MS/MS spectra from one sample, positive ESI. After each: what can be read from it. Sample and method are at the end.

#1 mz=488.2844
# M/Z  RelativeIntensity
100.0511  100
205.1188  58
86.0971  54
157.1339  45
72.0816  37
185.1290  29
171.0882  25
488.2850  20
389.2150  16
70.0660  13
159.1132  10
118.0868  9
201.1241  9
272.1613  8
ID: Fragments with one fitting formula: 171.0882 C6H11N4O2+, 118.0868 C5H12NO2+, 100.0511 C3H6N3O+, 86.0971 C5H12N+, 72.0816 C4H10N+, 70.0660 C4H8N+. Often a marker: 86.0971 (leucine or isoleucine immonium); isomers are possible. Formula: undetermined. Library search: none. Retention 568 s.

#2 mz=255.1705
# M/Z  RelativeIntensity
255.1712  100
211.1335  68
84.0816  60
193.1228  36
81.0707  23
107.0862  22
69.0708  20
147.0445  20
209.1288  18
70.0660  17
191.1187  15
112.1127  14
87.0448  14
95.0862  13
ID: Ion formula probably C13H23N2O3+. This ion alone may not settle the call. Estimated probability 0.65. Retention 568 s.
Fragment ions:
- m/z 255.1712 precursor
- m/z 211.1335 C12H19O3+ loss of CH4N2
- m/z 209.1288 C11H17N2O2+ loss of C2H6O
- m/z 193.1228 C12H17O2+ loss of CH6N2O
- m/z 191.1187 C11H15N2O+ loss of C2H8O2
- m/z 112.1127 C7H14N+
- m/z 107.0862 C8H11+
- m/z 95.0862 C7H11+
- m/z 87.0448 C4H7O2+
- m/z 84.0816 C5H10N+
- m/z 81.0707 C6H9+
- m/z 70.0660 C4H8N+
- m/z 69.0708 C5H9+

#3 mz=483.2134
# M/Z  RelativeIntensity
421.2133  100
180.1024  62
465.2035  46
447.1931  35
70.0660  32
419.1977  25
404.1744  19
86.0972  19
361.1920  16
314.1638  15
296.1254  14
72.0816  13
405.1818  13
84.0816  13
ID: Ion C26H31N2O7+, likely [M+H]+ of C26H30N2O7; structure open. Estimated probability 0.85. Retention 568 s.
Fragment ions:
- m/z 465.2035 C26H29N2O6+ loss of H2O
- m/z 447.1931 C26H27N2O5+ loss of 2 H2O
- m/z 421.2133 C25H29N2O4+ loss of CH2O3
- m/z 419.1977 C25H27N2O4+ loss of CH2O2 + H2O
- m/z 405.1818 C24H25N2O4+ loss of C2H6O3
- m/z 361.1920 C23H25N2O2+
- m/z 314.1638 C18H22N2O3+•
- m/z 180.1024 C10H14NO2+
- m/z 86.0972 C5H12N+
- m/z 84.0816 C5H10N+
- m/z 72.0816 C4H10N+
- m/z 70.0660 C4H8N+

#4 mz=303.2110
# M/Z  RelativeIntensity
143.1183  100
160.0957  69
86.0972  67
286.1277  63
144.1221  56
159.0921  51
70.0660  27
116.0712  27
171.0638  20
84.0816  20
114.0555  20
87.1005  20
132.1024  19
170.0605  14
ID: Fragments with one fitting formula: 116.0712 C5H10NO2+, 114.0555 C5H8NO2+, 86.0972 C5H12N+, 84.0816 C5H10N+, 70.0660 C4H8N+. Often a marker: 86.0972 (leucine or isoleucine immonium), 84.0816 (lysine or pipecolate immonium), 70.0660 (proline immonium); isomers are possible. Formula: undetermined. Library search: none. Retention 569 s.

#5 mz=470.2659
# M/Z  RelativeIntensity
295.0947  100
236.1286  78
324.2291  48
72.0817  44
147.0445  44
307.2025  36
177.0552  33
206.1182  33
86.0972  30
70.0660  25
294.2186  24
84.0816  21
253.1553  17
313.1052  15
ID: Fragments with one fitting formula: 86.0972 C5H12N+, 84.0816 C5H10N+, 72.0817 C4H10N+, 70.0660 C4H8N+. Often a marker: 86.0972 (leucine or isoleucine immonium), 84.0816 (lysine or pipecolate immonium), 70.0660 (proline immonium); isomers are possible. Formula: undetermined. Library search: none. Retention 569 s.

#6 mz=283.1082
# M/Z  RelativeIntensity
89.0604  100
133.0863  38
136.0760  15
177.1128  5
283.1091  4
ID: Composition C16H15N2O3+; not identified further. A better scan would help confirm this. Estimated probability 0.91. Retention 569 s.
Structure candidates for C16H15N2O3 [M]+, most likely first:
- 0.18 O=C(O)C(Cc1c[nH]c2ccccc12)[n+]1cccc(O)c1 (in silico)
- 0.82 not listed
Fragment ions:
- m/z 283.1091 precursor
- m/z 136.0760 C8H10NO+

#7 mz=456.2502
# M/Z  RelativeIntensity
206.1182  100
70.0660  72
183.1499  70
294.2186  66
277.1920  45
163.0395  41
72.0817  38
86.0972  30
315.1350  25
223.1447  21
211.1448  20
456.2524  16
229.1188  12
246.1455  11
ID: Ion C25H34N3O5+, likely [M+H]+ of C25H33N3O5; structure open. Estimated probability 0.79. Retention 570 s.
Structure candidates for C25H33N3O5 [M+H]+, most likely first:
- 0.06 O=C(C=Cc1ccc(O)c(O)c1)NCCCNCCCCNC(=O)CCc1ccc(O)cc1 (in silico)
- 0.04 NCCCCN(CCCNC(=O)CCc1ccc(O)cc1)C(=O)C=Cc1ccc(O)c(O)c1 (in silico)
- 0.90 not listed
Fragment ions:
- m/z 456.2524 precursor
- m/z 315.1350 C17H19N2O4+
- m/z 294.2186 C16H28N3O2+
- m/z 277.1920 C16H25N2O2+
- m/z 246.1455 C10H20N3O4+
- m/z 229.1188 C10H17N2O4+
- m/z 223.1447 C12H19N2O2+
- m/z 211.1448 C11H19N2O2+
- m/z 206.1182 C12H16NO2+
- m/z 183.1499 C10H19N2O+
- m/z 163.0395 C9H7O3+
- m/z 86.0972 C5H12N+
- m/z 72.0817 C4H10N+
- m/z 70.0660 C4H8N+

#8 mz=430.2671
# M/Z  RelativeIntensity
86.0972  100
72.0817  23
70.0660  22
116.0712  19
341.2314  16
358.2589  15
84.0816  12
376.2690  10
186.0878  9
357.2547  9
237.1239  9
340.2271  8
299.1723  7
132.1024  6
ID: Ion C19H36N5O6+, likely [M+H]+ of C19H35N5O6; structure open. Estimated probability 0.71. Retention 570 s.
Fragment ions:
- m/z 341.2314 C17H31N3O4+•
- m/z 299.1723 C13H23N4O4+
- m/z 237.1239 C12H17N2O3+
- m/z 186.0878 C7H12N3O3+
- m/z 132.1024 C6H14NO2+
- m/z 116.0712 C5H10NO2+
- m/z 86.0972 C5H12N+
- m/z 84.0816 C5H10N+
- m/z 72.0817 C4H10N+
- m/z 70.0660 C4H8N+

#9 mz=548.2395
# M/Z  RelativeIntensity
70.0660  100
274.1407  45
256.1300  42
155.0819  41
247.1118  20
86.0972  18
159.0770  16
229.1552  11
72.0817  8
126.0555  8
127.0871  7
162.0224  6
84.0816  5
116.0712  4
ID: Ion formula probably C22H38N5O9S+. Estimated probability 0.77. Retention 571 s.
Fragment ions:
- m/z 274.1407 C11H20N3O5+
- m/z 256.1300 C11H18N3O4+
- m/z 229.1552 C11H21N2O3+
- m/z 162.0224 C5H8NO3S+
- m/z 159.0770 C6H11N2O3+
- m/z 155.0819 C7H11N2O2+
- m/z 127.0871 C6H11N2O+
- m/z 126.0555 C6H8NO2+
- m/z 116.0712 C5H10NO2+
- m/z 86.0972 C5H12N+
- m/z 84.0816 C5H10N+
- m/z 72.0817 C4H10N+
- m/z 70.0660 C4H8N+

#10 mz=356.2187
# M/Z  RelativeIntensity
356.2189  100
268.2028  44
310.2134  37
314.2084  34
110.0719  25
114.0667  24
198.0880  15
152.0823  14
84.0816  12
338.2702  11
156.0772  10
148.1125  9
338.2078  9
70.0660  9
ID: Tentatively N(alpha)-acetyl-N(tele)-(1,4-dihydroxynonan-3-yl)-histidine, CCCCCC(O)C(CCO)n1cnc(CC(NC(C)=O)C(=O)O)c1 (C17H29N3O5, [M+H]+). Class: Carboxylic acids and derivatives. Estimated probability 0.56. Retention 571 s.
Structure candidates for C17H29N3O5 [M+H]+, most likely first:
- 0.56 N(alpha)-acetyl-N(tele)-(1,4-dihydroxynonan-3-yl)-histidine, CCCCCC(O)C(CCO)n1cnc(CC(NC(C)=O)C(=O)O)c1
- 0.44 not listed
Fragment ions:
- m/z 356.2189 precursor
- m/z 338.2078 C17H28N3O4+ loss of H2O
- m/z 314.2084 C15H28N3O4+ loss of C2H2O
- m/z 310.2134 C16H28N3O3+ loss of CH2O2
- m/z 268.2028 C14H26N3O2+ loss of C3H4O3
- m/z 198.0880 C8H12N3O3+
- m/z 156.0772 C6H10N3O2+
- m/z 152.0823 C7H10N3O+
- m/z 148.1125 C10H14N+
- m/z 114.0667 C4H8N3O+
- m/z 110.0719 C5H8N3+
- m/z 84.0816 C5H10N+
- m/z 70.0660 C4H8N+

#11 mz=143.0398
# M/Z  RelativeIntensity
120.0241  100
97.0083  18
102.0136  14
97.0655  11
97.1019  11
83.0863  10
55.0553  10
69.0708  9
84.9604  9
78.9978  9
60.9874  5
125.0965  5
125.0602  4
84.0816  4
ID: Fragments with one fitting formula: 97.0655 C6H9O+, 69.0708 C5H9+, 55.0553 C4H7+. Formula: undetermined. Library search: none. Retention 571 s.

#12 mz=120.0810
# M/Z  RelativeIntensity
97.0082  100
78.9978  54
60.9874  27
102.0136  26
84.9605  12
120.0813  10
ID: Composition C8H10N+; not identified further. A better scan would help confirm this. Much of the strong signal is not assigned to this ion. Retention 572 s.

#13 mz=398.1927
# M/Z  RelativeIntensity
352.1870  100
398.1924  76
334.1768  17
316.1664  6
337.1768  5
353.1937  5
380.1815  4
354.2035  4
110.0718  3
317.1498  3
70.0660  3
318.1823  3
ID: Ion formula probably C18H28N3O7+. Estimated probability 0.64. Retention 572 s.
Fragment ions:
- m/z 398.1924 precursor
- m/z 352.1870 C17H26N3O5+ loss of CH2O2
- m/z 337.1768 C17H25N2O5+ loss of CH3NO2
- m/z 334.1768 C17H24N3O4+ loss of CH2O2 + H2O
- m/z 316.1664 C17H22N3O3+ loss of CH6O4

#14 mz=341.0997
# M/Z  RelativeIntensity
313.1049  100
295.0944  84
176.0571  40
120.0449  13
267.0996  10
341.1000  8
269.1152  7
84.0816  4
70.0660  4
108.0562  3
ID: Tentatively Nc1nc2ncc(CN(C=O)c3ccc(C(=O)O)cc3)nc2c(=O)[nH]1 (C15H12N6O4, [M+H]+). Estimated probability 0.55. Retention 572 s.
Structure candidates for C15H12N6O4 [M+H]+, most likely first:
- 0.55 Nc1nc2ncc(CN(C=O)c3ccc(C(=O)O)cc3)nc2c(=O)[nH]1
- 0.05 Nc1nc2ncc(CNc3ccc(C(=O)C(=O)O)cc3)nc2c(=O)[nH]1
- 0.40 not listed
Fragment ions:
- m/z 341.1000 precursor
- m/z 313.1049 C14H13N6O3+ loss of CO
- m/z 295.0944 C14H11N6O2+ loss of CH2O2
- m/z 269.1152 C13H13N6O+ loss of C2O3
- m/z 267.0996 C13H11N6O+ loss of C2H2O3
- m/z 176.0571 C7H6N5O+
- m/z 120.0449 C7H6NO+

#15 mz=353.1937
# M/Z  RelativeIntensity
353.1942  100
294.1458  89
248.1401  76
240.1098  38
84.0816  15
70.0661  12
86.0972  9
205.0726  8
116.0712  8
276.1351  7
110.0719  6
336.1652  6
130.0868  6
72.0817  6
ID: Ion formula probably C15H25N6O4+. Estimated probability 0.63. Retention 572 s.
Fragment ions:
- m/z 353.1942 precursor
- m/z 294.1458 C14H20N3O4+ loss of CH5N3
- m/z 276.1351 C14H18N3O3+ loss of CH7N3O
- m/z 248.1401 C13H18N3O2+
- m/z 240.1098 C9H14N5O3+
- m/z 205.0726 C9H9N4O2+
- m/z 130.0868 C6H12NO2+
- m/z 116.0712 C5H10NO2+
- m/z 110.0719 C5H8N3+
- m/z 86.0972 C5H12N+
- m/z 84.0816 C5H10N+
- m/z 72.0817 C4H10N+
- m/z 70.0661 C4H8N+

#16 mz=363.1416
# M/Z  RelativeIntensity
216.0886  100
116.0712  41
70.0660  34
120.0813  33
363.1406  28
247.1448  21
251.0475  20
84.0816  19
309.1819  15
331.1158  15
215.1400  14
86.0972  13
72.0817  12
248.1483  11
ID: Precursor loses CH4O to 331.1158. Fragments with one fitting formula: 120.0813 C8H10N+, 116.0712 C5H10NO2+, 86.0972 C5H12N+, 84.0816 C5H10N+, 72.0817 C4H10N+, 70.0660 C4H8N+. Often a marker: 120.0813 (phenylalanine immonium), 84.0816 (lysine or pipecolate immonium), 70.0660 (proline immonium); isomers are possible. Formula: undetermined. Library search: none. Retention 573 s.

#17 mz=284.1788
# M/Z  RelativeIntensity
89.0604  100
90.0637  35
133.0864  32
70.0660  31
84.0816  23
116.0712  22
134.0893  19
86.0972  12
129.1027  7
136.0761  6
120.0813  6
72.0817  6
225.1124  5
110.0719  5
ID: Fragments with one fitting formula: 120.0813 C8H10N+, 110.0719 C5H8N3+, 86.0972 C5H12N+, 84.0816 C5H10N+, 72.0817 C4H10N+, 70.0660 C4H8N+. Often a marker: 84.0816 (lysine or pipecolate immonium), 70.0660 (proline immonium); isomers are possible. Formula: undetermined. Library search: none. Retention 573 s.

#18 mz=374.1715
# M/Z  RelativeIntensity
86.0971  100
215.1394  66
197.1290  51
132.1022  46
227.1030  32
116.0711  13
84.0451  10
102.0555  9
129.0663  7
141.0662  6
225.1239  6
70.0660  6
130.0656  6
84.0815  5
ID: Ion C19H24N3O5+, likely [M+H]+ of C19H23N3O5; structure open. Class: Carboxylic acids and derivatives. A better scan would help confirm this. Estimated probability 0.85. Retention 573 s.
Fragment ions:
- m/z 227.1030 C10H15N2O4+
- m/z 225.1239 C11H17N2O3+
- m/z 215.1394 C10H19N2O3+
- m/z 197.1290 C10H17N2O2+
- m/z 141.0662 C6H9N2O2+
- m/z 132.1022 C6H14NO2+
- m/z 130.0656 C9H8N+
- m/z 129.0663 C5H9N2O2+
- m/z 116.0711 C5H10NO2+
- m/z 102.0555 C4H8NO2+
- m/z 86.0971 C5H12N+
- m/z 84.0815 C5H10N+
- m/z 84.0451 C4H6NO+
- m/z 70.0660 C4H8N+

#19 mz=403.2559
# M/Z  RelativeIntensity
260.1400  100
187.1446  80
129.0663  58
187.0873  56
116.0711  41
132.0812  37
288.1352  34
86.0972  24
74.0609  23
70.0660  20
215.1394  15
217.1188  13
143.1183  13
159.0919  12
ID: Ion C18H35N4O6+, likely [M+H]+ of C18H34N4O6; structure open. A better scan would help confirm this. Estimated probability 0.89. Retention 573 s.
Fragment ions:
- m/z 217.1188 C9H17N2O4+
- m/z 215.1394 C10H19N2O3+
- m/z 187.1446 C9H19N2O2+
- m/z 187.0873 C11H11N2O+
- m/z 159.0919 C10H11N2+
- m/z 143.1183 C7H15N2O+
- m/z 132.0812 C9H10N+
- m/z 129.0663 C5H9N2O2+
- m/z 116.0711 C5H10NO2+
- m/z 86.0972 C5H12N+
- m/z 74.0609 C3H8NO+
- m/z 70.0660 C4H8N+

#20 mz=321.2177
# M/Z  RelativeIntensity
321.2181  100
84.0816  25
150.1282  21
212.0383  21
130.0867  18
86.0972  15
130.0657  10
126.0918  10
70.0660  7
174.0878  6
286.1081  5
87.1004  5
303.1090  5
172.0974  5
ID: Fragments with one fitting formula: 150.1282 C10H16N+, 130.0657 C9H8N+, 86.0972 C5H12N+, 84.0816 C5H10N+, 70.0660 C4H8N+. Often a marker: 130.0657 (indole methylene), 86.0972 (leucine or isoleucine immonium), 84.0816 (lysine or pipecolate immonium); isomers are possible. Formula: undetermined. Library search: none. Retention 573 s.

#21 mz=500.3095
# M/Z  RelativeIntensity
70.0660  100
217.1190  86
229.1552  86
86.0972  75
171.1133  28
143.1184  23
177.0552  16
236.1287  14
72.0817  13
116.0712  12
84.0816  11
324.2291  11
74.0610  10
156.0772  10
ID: Ion C23H42N5O7+, likely [M+H]+ of C23H41N5O7; structure open. Estimated probability 0.83. Retention 574 s.
Fragment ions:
- m/z 324.2291 C17H30N3O3+
- m/z 236.1287 C13H18NO3+
- m/z 229.1552 C11H21N2O3+
- m/z 217.1190 C9H17N2O4+
- m/z 177.0552 C10H9O3+
- m/z 171.1133 C8H15N2O2+
- m/z 156.0772 C6H10N3O2+
- m/z 143.1184 C7H15N2O+
- m/z 116.0712 C5H10NO2+
- m/z 86.0972 C5H12N+
- m/z 84.0816 C5H10N+
- m/z 74.0610 C3H8NO+
- m/z 72.0817 C4H10N+
- m/z 70.0660 C4H8N+

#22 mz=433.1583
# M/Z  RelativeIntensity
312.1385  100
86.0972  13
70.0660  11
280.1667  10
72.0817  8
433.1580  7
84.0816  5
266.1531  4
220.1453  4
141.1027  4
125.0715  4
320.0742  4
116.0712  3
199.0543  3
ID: Fragments with one fitting formula: 86.0972 C5H12N+, 72.0817 C4H10N+, 70.0660 C4H8N+. Formula: undetermined. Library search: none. Retention 574 s.

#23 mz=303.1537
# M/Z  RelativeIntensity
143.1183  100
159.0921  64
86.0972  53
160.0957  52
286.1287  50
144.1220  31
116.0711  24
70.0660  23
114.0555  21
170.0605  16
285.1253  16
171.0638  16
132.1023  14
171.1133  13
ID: [M+H]+ of C16H19N3O3; probably trp-pro, NC(Cc1c[nH]c2ccccc12)C(=O)N1CCCC1C(=O)O or a near isomer. Class: Carboxylic acids and derivatives. What was isolated is the M+1 isotope of that ion. Estimated probability 0.71. Retention 576 s.

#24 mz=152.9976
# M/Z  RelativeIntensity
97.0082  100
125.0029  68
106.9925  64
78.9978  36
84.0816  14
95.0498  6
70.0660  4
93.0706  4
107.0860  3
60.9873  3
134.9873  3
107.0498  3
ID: Likely metal adduct ion. Estimated probability 0.77. Retention 576 s.

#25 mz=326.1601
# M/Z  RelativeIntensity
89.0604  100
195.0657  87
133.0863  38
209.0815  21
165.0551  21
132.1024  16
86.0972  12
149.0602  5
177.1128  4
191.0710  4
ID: Ion formula probably C16H24NO6+. A better scan would help confirm this. Estimated probability 0.79. Retention 576 s.
Fragment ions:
- m/z 209.0815 C11H13O4+
- m/z 195.0657 C10H11O4+
- m/z 177.1128 C8H17O4+
- m/z 165.0551 C9H9O3+
- m/z 149.0602 C9H9O2+
- m/z 133.0863 C6H13O3+
- m/z 132.1024 C6H14NO2+
- m/z 89.0604 C4H9O2+
- m/z 86.0972 C5H12N+

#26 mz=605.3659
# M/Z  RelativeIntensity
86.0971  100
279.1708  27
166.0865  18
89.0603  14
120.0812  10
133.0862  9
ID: Fragments with one fitting formula: 120.0812 C8H10N+, 89.0603 C4H9O2+, 86.0971 C5H12N+. Often a marker: 86.0971 (leucine or isoleucine immonium); isomers are possible. Candidate ion formulas, none certain: C29H53N2O11+ 0.19. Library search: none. Retention 577 s.

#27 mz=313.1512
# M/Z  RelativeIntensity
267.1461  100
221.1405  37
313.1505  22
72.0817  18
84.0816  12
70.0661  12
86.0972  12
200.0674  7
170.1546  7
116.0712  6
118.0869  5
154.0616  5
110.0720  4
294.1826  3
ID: Ion formula probably C13H21N4O5+. Class: Carboxylic acids and derivatives. Estimated probability 0.68. Retention 577 s.
Fragment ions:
- m/z 313.1505 precursor
- m/z 267.1461 C12H19N4O3+ loss of CH2O2
- m/z 200.0674 C7H10N3O4+
- m/z 170.1546 C10H20NO+
- m/z 154.0616 C6H8N3O2+
- m/z 118.0869 C5H12NO2+
- m/z 116.0712 C5H10NO2+
- m/z 86.0972 C5H12N+
- m/z 84.0816 C5H10N+
- m/z 72.0817 C4H10N+
- m/z 70.0661 C4H8N+

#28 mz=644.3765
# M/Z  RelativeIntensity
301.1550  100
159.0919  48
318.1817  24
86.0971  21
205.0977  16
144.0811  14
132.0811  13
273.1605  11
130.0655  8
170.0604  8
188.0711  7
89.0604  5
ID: Candidate ion formulas, none certain: C27H60NNaO12P+ 0.71. Assuming C27H60NNaO12P+: main product ions: 318.1817 C13H30NNaO4P+, 273.1605 C12H27NaO3P+, 205.0977 C7H19NaO3P+, 188.0711 C11H10NO2+, 170.0604 C11H8NO+, 144.0811 C10H10N+, 132.0811 C9H10N+, 130.0655 C9H8N+, 89.0604 C4H9O2+, 86.0971 C5H12N+. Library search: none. Retention 578 s.

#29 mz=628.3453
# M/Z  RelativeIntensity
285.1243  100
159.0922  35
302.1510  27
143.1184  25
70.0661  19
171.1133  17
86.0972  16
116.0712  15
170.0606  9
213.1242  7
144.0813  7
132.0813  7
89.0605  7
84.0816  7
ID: Fragments with one fitting formula: 159.0922 C10H11N2+, 144.0813 C10H10N+, 132.0813 C9H10N+, 116.0712 C5H10NO2+, 89.0605 C4H9O2+, 86.0972 C5H12N+, 84.0816 C5H10N+, 70.0661 C4H8N+. Often a marker: 159.0922 (tryptophan immonium), 86.0972 (leucine or isoleucine immonium), 70.0661 (proline immonium); isomers are possible. Formula: undetermined. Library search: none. Retention 579 s.

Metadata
Organism or sample type: Mus musculus
Acquired on: Q-Exactive
Study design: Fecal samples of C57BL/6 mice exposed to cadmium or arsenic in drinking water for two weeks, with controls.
Strain: C57BL/6
Method: nanoLC Q-Exactive positive DDA
Time: 2 weeks exposure
Medium: drinking water
Material: feces
Project: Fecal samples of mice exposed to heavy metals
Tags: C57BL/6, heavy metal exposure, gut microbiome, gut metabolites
